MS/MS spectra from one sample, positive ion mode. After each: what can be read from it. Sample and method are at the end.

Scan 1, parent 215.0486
70.066:26[C4H8N+ (loss of C4H3NO3S)] 72.081:6 84.081:6[C5H10N+ (loss of C3HNO3S)] 86.097:4 116.071:3 125.071:29[C6H9N2O+ (loss of C2H2O2S)] 128.951:4 169.061:100[C7H9N2O3+ (loss of CH2S)] 172.953:8 193.003:3 198.113:4 211.014:4 215.049:13[C8H11N2O3S+ precursor]
ID: Tentative composition C8H11N2O3S+. The call may need more than this one scan. tR 0.4 min.

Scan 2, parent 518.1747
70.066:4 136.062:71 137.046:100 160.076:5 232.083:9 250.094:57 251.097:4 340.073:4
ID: Small ions: 137.046 C5H5N4O+, 136.062 C5H6N5+. Possible markers: 136.062 (protonated adenine). tR 0.5 min.

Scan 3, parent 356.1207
70.065:14[C4H8N+] 86.096:4[C5H12N+] 136.062:100[C5H6N5+] 162.078:7[C7H8N5+ (loss of C6H10O7)] 268.104:21[C10H14N5O4+ (loss of C3H4O3)]
ID: Tentative composition C13H18N5O7+. tR 0.6 min.
Candidates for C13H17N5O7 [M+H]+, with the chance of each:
- O=C(Nc1ncnc2c1ncn2C1OC(CO)C(O)C1O)C(O)CO (in silico) (13%)
- none of these (87%)

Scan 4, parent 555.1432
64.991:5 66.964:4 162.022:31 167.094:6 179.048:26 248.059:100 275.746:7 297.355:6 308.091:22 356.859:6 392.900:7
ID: Ranked ion formulas (unconfirmed): C27H27N2O9S+, score 0.24. tR 0.7 min.

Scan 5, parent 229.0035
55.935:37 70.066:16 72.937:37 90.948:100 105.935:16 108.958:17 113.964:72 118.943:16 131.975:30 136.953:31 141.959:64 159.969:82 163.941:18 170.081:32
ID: Likely inorganic or metal-containing ion. tR 1.1 min.

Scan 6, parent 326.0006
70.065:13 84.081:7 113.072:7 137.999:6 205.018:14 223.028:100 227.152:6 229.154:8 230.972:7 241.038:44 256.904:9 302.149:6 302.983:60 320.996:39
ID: Small ions: 84.081 C5H10N+, 70.065 C4H8N+. tR 1.6 min.

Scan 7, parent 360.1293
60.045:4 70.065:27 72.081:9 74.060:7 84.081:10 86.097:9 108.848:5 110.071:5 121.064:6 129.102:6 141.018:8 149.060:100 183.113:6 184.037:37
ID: Small ions: 129.102 C6H13N2O+, 110.071 C5H8N3+, 86.097 C5H12N+, 84.081 C5H10N+, 74.060 C3H8NO+, 72.081 C4H10N+, 70.065 C4H8N+. Possible markers: 70.065 (proline immonium). tR 2.0 min.

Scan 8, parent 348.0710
60.045:4[C2H6NO+] 70.066:14[C4H8N+] 84.081:13[C5H10N+] 86.096:5[C5H12N+] 110.071:5[C5H8N3+] 120.081:3 129.102:5[C6H13N2O+] 132.045:4[C8H6NO+] 136.062:100[C5H6N5+] 330.121:10
ID: Tentatively adenosine 5'-monophosphate, Nc1ncnc2c1ncn2C1OC(COP(=O)(O)O)C(O)C1O (C10H14N5O7P, [M+H]+). tR 2.1 min.
Candidates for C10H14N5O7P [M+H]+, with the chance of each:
- adenosine 5'-monophosphate, Nc1ncnc2c1ncn2C1OC(COP(=O)(O)O)C(O)C1O (61%)
- 2'-Adenylic acid, Nc1ncnc2c1ncn2C1OC(CO)C(O)C1OP(=O)(O)O (3%)
- none of these (36%)

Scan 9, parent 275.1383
70.065:100[C4H8N+] 74.060:3 84.081:4[C5H10N+ (loss of C10H9NO3)] 84.960:5 86.096:5[C5H12N+ (loss of C10H7NO3)] 104.053:9 116.071:33[C5H10NO2+ (loss of C10H9NO)] 120.081:3 132.080:3 210.951:5 232.929:4 275.141:14[C15H19N2O3+ precursor]
ID: Tentative composition C15H19N2O3+. tR 2.3 min.
Candidates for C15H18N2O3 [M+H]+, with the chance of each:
- O=C(O)C1Cc2ccccc2CN1C(=O)C1CCCN1 (9%)
- O=C(NC1(C(=O)O)Cc2ccccc2C1)C1CCCN1 (in silico) (4%)
- none of these (87%)

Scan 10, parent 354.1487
70.065:22[C4H8N+] 72.081:4 84.081:5[C5H10N+] 86.097:6[C5H12N+] 104.053:20[C4H10NS+] 120.081:100[C8H10N+] 129.102:11[C6H13N2O+] 133.032:6[C5H9O2S+] 150.058:33[C5H12NO2S+] 164.071:5[C9H10NO2+ (loss of C7H14N2O2S)] 177.102:81[C10H13N2O+ (loss of C6H11NO3S)] 182.082:12[C9H12NO3+ (loss of C7H12N2OS)] 205.098:10[C11H13N2O2+ (loss of C5H11NO2S)] 308.901:4
ID: Ion C16H24N3O4S+, likely [M+H]+ of C16H23N3O4S; structure open. This scan alone may not settle the call. tR 2.6 min.
Candidates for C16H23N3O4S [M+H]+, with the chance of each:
- Gly-Phe-Met, CSCCC(NC(=O)C(Cc1ccccc1)NC(=O)CN)C(=O)O (30%)
- Phe-Gly-Met, CSCCC(NC(=O)CNC(=O)C(N)Cc1ccccc1)C(=O)O (6%)
- none of these (64%)

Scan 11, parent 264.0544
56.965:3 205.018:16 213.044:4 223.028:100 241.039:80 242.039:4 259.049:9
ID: Likely metal adduct ion. tR 2.6 min.

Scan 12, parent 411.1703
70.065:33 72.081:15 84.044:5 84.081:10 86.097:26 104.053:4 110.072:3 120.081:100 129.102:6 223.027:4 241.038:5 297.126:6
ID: Small ions: 129.102 C6H13N2O+, 120.081 C8H10N+, 86.097 C5H12N+, 84.081 C5H10N+, 84.044 C4H6NO+, 72.081 C4H10N+, 70.065 C4H8N+. Possible markers: 120.081 (phenylalanine immonium), 86.097 (leucine or isoleucine immonium), 70.065 (proline immonium). tR 2.6 min.

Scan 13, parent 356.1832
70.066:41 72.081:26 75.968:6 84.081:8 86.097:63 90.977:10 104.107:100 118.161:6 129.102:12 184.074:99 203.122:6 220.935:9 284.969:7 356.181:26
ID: Ranked ion formulas (unconfirmed): C14H31NO7P+, score 0.59. The first would be C14H30NO7P as [M+H]+. If C14H31NO7P+: main product ions: 184.074 C5H15NO4P+, 104.107 C5H14NO+, 86.097 C5H12N+, 84.081 C5H10N+, 72.081 C4H10N+, 70.066 C4H8N+. tR 2.6 min.

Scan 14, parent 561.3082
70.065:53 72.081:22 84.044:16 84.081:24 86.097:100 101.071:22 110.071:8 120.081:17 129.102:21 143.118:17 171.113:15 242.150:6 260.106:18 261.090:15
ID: Small ions: 171.113 C8H15N2O2+, 143.118 C7H15N2O+, 129.102 C6H13N2O+, 120.081 C8H10N+, 110.071 C5H8N3+, 101.071 C4H9N2O+, 86.097 C5H12N+, 84.081 C5H10N+, 84.044 C4H6NO+, 72.081 C4H10N+, 70.065 C4H8N+. Possible markers: 120.081 (phenylalanine immonium), 86.097 (leucine or isoleucine immonium), 84.081 (lysine or pipecolate immonium). tR 3.1 min.

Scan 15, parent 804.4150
70.065:100[C4H8N+] 72.081:19[C4H10N+] 84.045:8[C4H6NO+] 84.081:11[C5H10N+] 86.097:18[C5H12N+] 102.055:10[C4H8NO2+] 120.081:28[C8H10N+] 129.102:11[C6H13N2O+] 199.108:16[C9H15N2O3+] 217.134:14[C13H17N2O+] 227.103:23[C10H15N2O4+] 245.128:12[C14H17N2O2+] 356.144:21[C27H18N+] 374.172:7
ID: Tentative composition C38H58N7O12+. tR 3.3 min.

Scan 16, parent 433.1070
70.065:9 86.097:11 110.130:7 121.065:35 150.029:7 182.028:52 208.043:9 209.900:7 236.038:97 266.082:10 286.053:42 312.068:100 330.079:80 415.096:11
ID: Precursor loses H2O to 415.096. Small ions: 121.065 C8H9O+, 86.097 C5H12N+, 70.065 C4H8N+. Ranked ion formulas (unconfirmed): C20H21N2O7S+, score 0.32. tR 3.4 min.

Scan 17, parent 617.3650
70.065:100[C4H8N+] 72.081:53[C4H10N+] 84.081:31[C5H10N+] 86.096:66[C5H12N+] 120.081:18[C8H10N+] 129.102:28[C6H13N2O+] 141.102:11[C7H13N2O+] 169.097:40[C8H13N2O2+] 169.134:19[C9H17N2O+] 197.129:10[C10H17N2O2+] 240.134:52[C11H18N3O3+] 268.166:9[C13H22N3O3+] 311.207:9 353.220:9
ID: Ion C31H49N6O7+, likely [M+H]+ of C31H48N6O7; structure open. This scan alone may not settle the call. tR 3.4 min.

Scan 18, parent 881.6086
55.055:11[C4H7+] 56.050:10[C3H6N+] 60.045:10[C2H6NO+] 70.065:72[C4H8N+] 72.081:77[C4H10N+] 74.060:20[C3H8NO+] 84.045:39[C4H6NO+] 84.081:58[C5H10N+] 86.097:100[C5H12N+] 87.055:8[C3H7N2O+] 101.071:18[C4H9N2O+] 110.071:63[C5H8N3+] 129.102:47[C6H13N2O+] 143.118:8[C7H15N2O+]
ID: Ion C44H81N8O10+, likely [2M+H]+ of C22H40N4O5; structure open. This ion alone may not settle the call. tR 3.4 min.

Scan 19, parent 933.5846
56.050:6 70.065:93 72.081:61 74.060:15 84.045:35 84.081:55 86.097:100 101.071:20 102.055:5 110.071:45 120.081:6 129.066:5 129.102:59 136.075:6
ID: Small ions: 129.102 C6H13N2O+, 129.066 C5H9N2O2+, 120.081 C8H10N+, 110.071 C5H8N3+, 101.071 C4H9N2O+, 86.097 C5H12N+, 84.081 C5H10N+, 84.045 C4H6NO+, 74.060 C3H8NO+, 72.081 C4H10N+, 70.065 C4H8N+, 56.050 C3H6N+. Possible markers: 110.071 (histidine immonium), 86.097 (leucine or isoleucine immonium), 84.081 (lysine or pipecolate immonium). tR 3.7 min.

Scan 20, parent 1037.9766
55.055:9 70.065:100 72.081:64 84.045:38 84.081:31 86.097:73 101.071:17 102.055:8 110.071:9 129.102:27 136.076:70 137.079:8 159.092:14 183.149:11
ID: Small ions: 159.092 C10H11N2+, 136.076 C8H10NO+, 129.102 C6H13N2O+, 110.071 C5H8N3+, 102.055 C4H8NO2+, 101.071 C4H9N2O+, 86.097 C5H12N+, 84.081 C5H10N+, 84.045 C4H6NO+, 72.081 C4H10N+, 70.065 C4H8N+, 55.055 C4H7+. Possible markers: 136.076 (tyrosine immonium), 86.097 (leucine or isoleucine immonium), 84.081 (lysine or pipecolate immonium). tR 4.1 min.

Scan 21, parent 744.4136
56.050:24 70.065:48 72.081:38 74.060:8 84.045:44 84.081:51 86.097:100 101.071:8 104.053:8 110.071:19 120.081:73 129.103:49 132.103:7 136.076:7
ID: Small ions: 136.076 C8H10NO+, 132.103 C6H14NO2+, 129.103 C6H13N2O+, 120.081 C8H10N+, 110.071 C5H8N3+, 101.071 C4H9N2O+, 86.097 C5H12N+, 84.081 C5H10N+, 84.045 C4H6NO+, 74.060 C3H8NO+, 72.081 C4H10N+, 70.065 C4H8N+, 56.050 C3H6N+. Possible markers: 120.081 (phenylalanine immonium), 110.071 (histidine immonium), 86.097 (leucine or isoleucine immonium). tR 4.2 min.

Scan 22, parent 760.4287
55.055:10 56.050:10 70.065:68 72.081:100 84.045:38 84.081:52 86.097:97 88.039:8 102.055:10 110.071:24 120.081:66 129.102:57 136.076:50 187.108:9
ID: Small ions: 136.076 C8H10NO+, 129.102 C6H13N2O+, 120.081 C8H10N+, 110.071 C5H8N3+, 102.055 C4H8NO2+, 88.039 C3H6NO2+, 86.097 C5H12N+, 84.081 C5H10N+, 84.045 C4H6NO+, 72.081 C4H10N+, 70.065 C4H8N+, 56.050 C3H6N+, 55.055 C4H7+. Possible markers: 136.076 (tyrosine immonium), 120.081 (phenylalanine immonium), 110.071 (histidine immonium). tR 4.3 min.

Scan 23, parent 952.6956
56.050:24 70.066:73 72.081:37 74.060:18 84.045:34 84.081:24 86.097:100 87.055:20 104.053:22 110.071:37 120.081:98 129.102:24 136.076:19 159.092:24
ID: Small ions: 159.092 C10H11N2+, 136.076 C8H10NO+, 129.102 C6H13N2O+, 120.081 C8H10N+, 110.071 C5H8N3+, 87.055 C3H7N2O+, 86.097 C5H12N+, 84.081 C5H10N+, 84.045 C4H6NO+, 74.060 C3H8NO+, 72.081 C4H10N+, 70.066 C4H8N+, 56.050 C3H6N+. Possible markers: 159.092 (tryptophan immonium), 136.076 (tyrosine immonium), 120.081 (phenylalanine immonium). tR 4.5 min.

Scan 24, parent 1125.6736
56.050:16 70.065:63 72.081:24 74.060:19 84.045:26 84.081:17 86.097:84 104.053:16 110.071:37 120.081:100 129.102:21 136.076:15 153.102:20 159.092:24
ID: Small ions: 159.092 C10H11N2+, 153.102 C8H13N2O+, 136.076 C8H10NO+, 129.102 C6H13N2O+, 120.081 C8H10N+, 110.071 C5H8N3+, 86.097 C5H12N+, 84.081 C5H10N+, 84.045 C4H6NO+, 74.060 C3H8NO+, 72.081 C4H10N+, 70.065 C4H8N+, 56.050 C3H6N+. Possible markers: 159.092 (tryptophan immonium), 120.081 (phenylalanine immonium), 110.071 (histidine immonium). tR 4.5 min.

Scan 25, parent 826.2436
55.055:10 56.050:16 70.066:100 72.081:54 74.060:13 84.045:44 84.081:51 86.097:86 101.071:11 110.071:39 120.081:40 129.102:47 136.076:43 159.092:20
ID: Small ions: 159.092 C10H11N2+, 136.076 C8H10NO+, 129.102 C6H13N2O+, 120.081 C8H10N+, 110.071 C5H8N3+, 101.071 C4H9N2O+, 86.097 C5H12N+, 84.081 C5H10N+, 84.045 C4H6NO+, 74.060 C3H8NO+, 72.081 C4H10N+, 70.066 C4H8N+, 56.050 C3H6N+, 55.055 C4H7+. Possible markers: 159.092 (tryptophan immonium), 136.076 (tyrosine immonium), 120.081 (phenylalanine immonium). tR 4.5 min.

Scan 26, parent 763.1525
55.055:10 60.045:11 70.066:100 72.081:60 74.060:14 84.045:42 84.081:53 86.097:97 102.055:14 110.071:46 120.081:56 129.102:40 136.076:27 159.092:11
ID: Small ions: 159.092 C10H11N2+, 136.076 C8H10NO+, 129.102 C6H13N2O+, 120.081 C8H10N+, 110.071 C5H8N3+, 102.055 C4H8NO2+, 86.097 C5H12N+, 84.081 C5H10N+, 84.045 C4H6NO+, 74.060 C3H8NO+, 72.081 C4H10N+, 70.066 C4H8N+, 60.045 C2H6NO+, 55.055 C4H7+. Possible markers: 136.076 (tyrosine immonium), 120.081 (phenylalanine immonium), 110.071 (histidine immonium). tR 4.5 min.

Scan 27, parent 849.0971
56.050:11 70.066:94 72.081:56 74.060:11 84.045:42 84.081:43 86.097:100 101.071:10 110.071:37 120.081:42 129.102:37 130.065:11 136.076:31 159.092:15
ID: Small ions: 159.092 C10H11N2+, 136.076 C8H10NO+, 130.065 C9H8N+, 129.102 C6H13N2O+, 120.081 C8H10N+, 110.071 C5H8N3+, 101.071 C4H9N2O+, 86.097 C5H12N+, 84.081 C5H10N+, 84.045 C4H6NO+, 74.060 C3H8NO+, 72.081 C4H10N+, 70.066 C4H8N+, 56.050 C3H6N+. Possible markers: 159.092 (tryptophan immonium), 136.076 (tyrosine immonium), 120.081 (phenylalanine immonium). tR 4.6 min.

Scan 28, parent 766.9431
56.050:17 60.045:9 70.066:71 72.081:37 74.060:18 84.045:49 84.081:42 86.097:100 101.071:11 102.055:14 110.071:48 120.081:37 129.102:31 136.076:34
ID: Small ions: 136.076 C8H10NO+, 129.102 C6H13N2O+, 120.081 C8H10N+, 110.071 C5H8N3+, 102.055 C4H8NO2+, 101.071 C4H9N2O+, 86.097 C5H12N+, 84.081 C5H10N+, 84.045 C4H6NO+, 74.060 C3H8NO+, 72.081 C4H10N+, 70.066 C4H8N+, 60.045 C2H6NO+, 56.050 C3H6N+. Possible markers: 136.076 (tyrosine immonium), 120.081 (phenylalanine immonium), 110.071 (histidine immonium). tR 4.6 min.

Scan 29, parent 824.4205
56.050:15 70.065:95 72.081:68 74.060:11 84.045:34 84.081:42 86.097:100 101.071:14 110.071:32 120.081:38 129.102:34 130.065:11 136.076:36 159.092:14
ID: Small ions: 159.092 C10H11N2+, 136.076 C8H10NO+, 130.065 C9H8N+, 129.102 C6H13N2O+, 120.081 C8H10N+, 110.071 C5H8N3+, 101.071 C4H9N2O+, 86.097 C5H12N+, 84.081 C5H10N+, 84.045 C4H6NO+, 74.060 C3H8NO+, 72.081 C4H10N+, 70.065 C4H8N+, 56.050 C3H6N+. Possible markers: 136.076 (tyrosine immonium), 120.081 (phenylalanine immonium), 110.071 (histidine immonium). tR 4.6 min.
